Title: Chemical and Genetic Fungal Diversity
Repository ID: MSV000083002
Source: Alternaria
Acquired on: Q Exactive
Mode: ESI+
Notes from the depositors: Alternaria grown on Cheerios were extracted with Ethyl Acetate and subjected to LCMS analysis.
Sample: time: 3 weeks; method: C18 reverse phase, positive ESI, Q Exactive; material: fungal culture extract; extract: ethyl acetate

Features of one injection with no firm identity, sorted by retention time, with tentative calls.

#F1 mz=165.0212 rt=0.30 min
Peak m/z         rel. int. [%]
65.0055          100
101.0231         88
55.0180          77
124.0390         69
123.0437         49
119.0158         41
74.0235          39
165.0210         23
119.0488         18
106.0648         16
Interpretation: Likely formula C5H8O4S ([M+H]+, ion C5H9O4S+). Confidence 0.90.
Peak formulas, by exact mass: m/z 165.0210 precursor | m/z 119.0158 C4H7O2S+ (CH2O2 lost) | m/z 101.0231 C4H5O3+ (CH4OS lost) | m/z 65.0055 CH5OS+ | m/z 55.0180 C3H3O+
Chance of each structure for C5H8O4S [M+H]+: danosteine, O=C(O)CCSCC(=O)O 25% | 4-(methylsulfanyloxymethyl)-1,3-dioxolan-2-one, CSOCC1COC(=O)O1 10% | something else 65%

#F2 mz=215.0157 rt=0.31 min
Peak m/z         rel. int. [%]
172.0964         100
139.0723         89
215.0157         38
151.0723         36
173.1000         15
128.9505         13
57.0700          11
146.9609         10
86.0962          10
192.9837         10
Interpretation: Ion formula probably C6H8NaO7+. This spectrum alone may not be enough to confirm it. Much of the strong signal is not assigned to this ion.

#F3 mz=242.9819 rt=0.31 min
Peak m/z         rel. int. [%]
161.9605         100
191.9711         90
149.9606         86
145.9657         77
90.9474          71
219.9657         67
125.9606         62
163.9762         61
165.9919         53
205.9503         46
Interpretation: Reads as inorganic or metal-containing ion. Confidence 0.80.
